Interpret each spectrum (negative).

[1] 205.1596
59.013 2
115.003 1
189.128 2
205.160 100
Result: Likely formula C14H22O ([M-H]-, ion C14H21O-). CE 27.5.

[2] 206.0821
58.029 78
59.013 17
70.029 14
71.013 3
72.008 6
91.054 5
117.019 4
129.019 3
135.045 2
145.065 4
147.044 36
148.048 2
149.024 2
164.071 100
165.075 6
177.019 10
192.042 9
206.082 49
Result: Best ion formula, uncertain: C11H12NO3-. This spectrum alone may not be enough to confirm it. (p = 0.84). CE 27.5.
Peak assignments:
- 145.065 C10H9O- (CH3NO2 lost)
- 147.044 C9H7O2- (C2H5NO lost)
- 164.071 C9H10NO2- (C2H2O lost)
- 206.082 C11H12NO3- precursor

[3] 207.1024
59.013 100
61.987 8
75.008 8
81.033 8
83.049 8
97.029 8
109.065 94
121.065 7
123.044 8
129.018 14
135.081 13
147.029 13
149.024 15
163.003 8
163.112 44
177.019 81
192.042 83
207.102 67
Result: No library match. Formula: undetermined. Precursor loses CO2 to 163.112. CE 27.5.

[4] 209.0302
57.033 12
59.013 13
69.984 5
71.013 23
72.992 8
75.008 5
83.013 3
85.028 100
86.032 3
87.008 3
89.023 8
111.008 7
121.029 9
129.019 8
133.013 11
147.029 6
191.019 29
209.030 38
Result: Best ion formula, uncertain: C6H9O8-. This spectrum alone may not be enough to confirm it. CE 27.5.

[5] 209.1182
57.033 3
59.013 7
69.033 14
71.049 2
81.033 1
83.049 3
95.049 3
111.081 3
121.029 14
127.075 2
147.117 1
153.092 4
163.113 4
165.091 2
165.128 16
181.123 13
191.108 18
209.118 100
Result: Best ion formula, uncertain: C12H17O3-. This spectrum alone may not be enough to confirm it. (p = 0.84). CE 27.5.
Peak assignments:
- 95.049 C6H7O-
- 111.081 C7H11O- (C5H6O2 lost)
- 121.029 C7H5O2- (C5H12O lost)
- 147.117 C11H15- (CH2O3 lost)
- 153.092 C9H13O2- (C3H4O lost)
- 163.113 C11H15O- (CH2O2 lost)
- 165.091 C10H13O2- (C2H4O lost)
- 165.128 C11H17O- (CO2 lost)
- 181.123 C11H17O2- (CO lost)
- 191.108 C12H15O2- (H2O lost)
- 209.118 C12H17O3- precursor

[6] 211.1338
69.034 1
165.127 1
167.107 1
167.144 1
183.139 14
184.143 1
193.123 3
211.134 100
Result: Probably FA 12:2;O, C12H20O3, as [M-H]-. (p = 0.77). CE 27.5.
Peak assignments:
- 167.107 C10H15O2- (C2H4O lost)
- 167.144 C11H19O- (CO2 lost)
- 183.139 C11H19O2- (CO lost)
- 193.123 C12H17O2- (H2O lost)
- 211.134 C12H19O3- precursor

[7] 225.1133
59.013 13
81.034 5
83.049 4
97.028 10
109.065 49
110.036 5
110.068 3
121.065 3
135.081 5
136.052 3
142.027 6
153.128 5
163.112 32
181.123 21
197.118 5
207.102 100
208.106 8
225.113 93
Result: Best ion formula, uncertain: C12H17O4-. This spectrum alone may not be enough to confirm it. (p = 0.76). CE 27.5.
Peak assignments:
- 109.065 C7H9O-
- 135.081 C9H11O- (C3H6O3 lost)
- 153.128 C10H17O- (C2O3 lost)
- 163.112 C11H15O- (CH2O3 lost)
- 181.123 C11H17O2- (CO2 lost)
- 197.118 C11H17O3- (CO lost)
- 207.102 C12H15O3- (H2O lost)
- 225.113 C12H17O4- precursor

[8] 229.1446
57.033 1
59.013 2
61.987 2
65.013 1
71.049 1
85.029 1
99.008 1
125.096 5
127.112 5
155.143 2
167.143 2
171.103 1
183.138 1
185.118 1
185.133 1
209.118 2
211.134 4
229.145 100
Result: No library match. Formula: undetermined. Precursor loses H2O to 211.134. Low-mass fragments fit 171.103 C9H15O3-, 99.008 C4H3O3-. CE 27.5.

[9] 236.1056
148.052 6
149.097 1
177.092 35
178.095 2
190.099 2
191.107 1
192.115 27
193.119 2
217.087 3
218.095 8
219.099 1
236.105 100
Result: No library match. Formula: undetermined. Precursor loses H2O to 218.095, CO2 to 192.115. CE 27.5.

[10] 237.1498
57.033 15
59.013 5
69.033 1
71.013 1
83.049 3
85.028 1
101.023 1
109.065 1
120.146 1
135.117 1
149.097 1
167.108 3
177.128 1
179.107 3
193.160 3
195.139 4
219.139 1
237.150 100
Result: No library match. Formula: undetermined. Precursor loses C2H2O to 195.139, CO2 to 193.160. CE 27.5.

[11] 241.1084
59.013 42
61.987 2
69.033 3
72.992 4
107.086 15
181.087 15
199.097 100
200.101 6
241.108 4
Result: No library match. Formula: undetermined. Precursor loses C2H2O to 199.097, C2H4O2 to 181.087. CE 27.5.

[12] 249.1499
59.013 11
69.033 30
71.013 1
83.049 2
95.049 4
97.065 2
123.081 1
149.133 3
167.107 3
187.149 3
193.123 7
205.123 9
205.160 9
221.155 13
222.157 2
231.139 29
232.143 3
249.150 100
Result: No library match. Formula: undetermined. Precursor loses H2O to 231.139, CO to 221.155, CO2 to 205.160. CE 27.5.

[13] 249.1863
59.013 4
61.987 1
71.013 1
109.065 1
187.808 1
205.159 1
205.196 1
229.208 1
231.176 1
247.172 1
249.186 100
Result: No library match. Formula: undetermined. Precursor loses H2O to 231.176, CO2 to 205.196. CE 27.5.

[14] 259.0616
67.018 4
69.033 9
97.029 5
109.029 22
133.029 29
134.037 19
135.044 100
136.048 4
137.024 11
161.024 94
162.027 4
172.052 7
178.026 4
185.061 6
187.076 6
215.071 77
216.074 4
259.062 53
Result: Likely formula C14H12O5 ([M-H]-, ion C14H11O5-). (p = 0.77). CE 27.5.
Peak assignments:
- 97.029 C5H5O2-
- 109.029 C6H5O2-
- 133.029 C8H5O2-
- 134.037 C8H6O2-•
- 135.044 C8H7O2-
- 137.024 C7H5O3-
- 161.024 C9H5O3- (C5H6O2 lost)
- 185.061 C12H9O2- (C2H2O3 lost)
- 187.076 C12H11O2- (C2O3 lost)
- 215.071 C13H11O3- (CO2 lost)
- 259.062 C14H11O5- precursor

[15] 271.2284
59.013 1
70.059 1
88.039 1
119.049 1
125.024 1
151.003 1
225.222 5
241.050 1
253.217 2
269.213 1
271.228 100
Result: Best ion formula, uncertain: C16H31O3-. CE 27.5.

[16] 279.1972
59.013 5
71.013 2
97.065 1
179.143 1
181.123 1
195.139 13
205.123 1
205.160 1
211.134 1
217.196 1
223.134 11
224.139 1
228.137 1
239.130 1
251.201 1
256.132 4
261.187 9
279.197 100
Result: Probably FA 17:3;O, C17H28O3, as [M-H]-. (p = 0.75). CE 27.5.
Peak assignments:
- 179.143 C12H19O-
- 181.123 C11H17O2- (C6H10O lost)
- 195.139 C12H19O2- (C5H8O lost)
- 205.123 C13H17O2- (C4H10O lost)
- 205.160 C14H21O- (C3H6O2 lost)
- 211.134 C12H19O3- (C5H8 lost)
- 217.196 C16H25- (CH2O3 lost)
- 223.134 C13H19O3- (C4H8 lost)
- 261.187 C17H25O2- (H2O lost)
- 279.197 C17H27O3- precursor

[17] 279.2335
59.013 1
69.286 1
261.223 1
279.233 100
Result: Composition C18H31O2-; not identified further. CE 27.5.

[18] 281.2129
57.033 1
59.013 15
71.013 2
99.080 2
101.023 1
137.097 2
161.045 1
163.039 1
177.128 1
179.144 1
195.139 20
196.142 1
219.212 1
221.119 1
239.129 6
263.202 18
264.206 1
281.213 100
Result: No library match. Formula: undetermined. Precursor loses H2O to 263.202. Low-mass fragments fit 137.097 C9H13O-. CE 27.5.

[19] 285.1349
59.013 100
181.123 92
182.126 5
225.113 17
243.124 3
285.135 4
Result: Composition C14H21O6-; not identified further. (p = 1.00). CE 27.5.
Peak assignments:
- 181.123 C11H17O2-
- 225.113 C12H17O4- (C2H4O2 lost)
- 285.135 C14H21O6- precursor

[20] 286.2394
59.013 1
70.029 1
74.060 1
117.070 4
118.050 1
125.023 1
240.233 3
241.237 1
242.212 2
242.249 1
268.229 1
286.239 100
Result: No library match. Formula: undetermined. Precursor loses H2O to 268.229, CO2 to 242.249. CE 27.5.

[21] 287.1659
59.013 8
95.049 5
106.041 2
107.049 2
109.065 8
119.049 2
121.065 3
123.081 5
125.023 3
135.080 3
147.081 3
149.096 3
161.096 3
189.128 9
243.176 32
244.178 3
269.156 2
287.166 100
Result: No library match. Candidate ion formulas, none certain: C18H23O3- 0.54. Top candidate: [M-H]- of C18H24O3. If C18H23O3-: main product ions: 269.156 C18H21O2-, 243.176 C17H23O-, 189.128 C13H17O-, 161.096 C11H13O-, 109.065 C7H9O-. Precursor loses CO2 to 243.176. CE 27.5.

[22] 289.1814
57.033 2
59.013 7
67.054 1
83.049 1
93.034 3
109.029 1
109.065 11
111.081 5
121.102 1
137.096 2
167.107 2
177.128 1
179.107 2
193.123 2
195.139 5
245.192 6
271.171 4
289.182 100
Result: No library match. Formula: undetermined. Precursor loses H2O to 271.171, CO2 to 245.192. Low-mass fragments fit 121.102 C9H13-. CE 27.5.

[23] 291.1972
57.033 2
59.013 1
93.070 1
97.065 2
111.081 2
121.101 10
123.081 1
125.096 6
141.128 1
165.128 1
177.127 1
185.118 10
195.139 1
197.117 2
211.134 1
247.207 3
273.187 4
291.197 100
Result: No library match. Formula: undetermined. Precursor loses H2O to 273.187, CO2 to 247.207. CE 27.5.

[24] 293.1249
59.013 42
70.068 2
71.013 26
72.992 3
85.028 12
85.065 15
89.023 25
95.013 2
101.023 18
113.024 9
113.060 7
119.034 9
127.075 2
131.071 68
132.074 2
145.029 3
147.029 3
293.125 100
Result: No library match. Candidate ion formulas, none certain: C13H17N4O4- 0.62. Top candidate: [M-H]- of C13H18N4O4. If C13H17N4O4-: peaks explained: 131.071 C6H11O3-, 119.034 C4H7O4-, 113.024 C5H5O3-. CE 27.5.

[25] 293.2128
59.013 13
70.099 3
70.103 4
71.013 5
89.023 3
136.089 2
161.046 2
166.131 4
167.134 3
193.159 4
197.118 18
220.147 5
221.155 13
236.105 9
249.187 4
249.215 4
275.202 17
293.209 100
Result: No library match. Formula: undetermined. Precursor loses H2O to 275.202. CE 27.5.
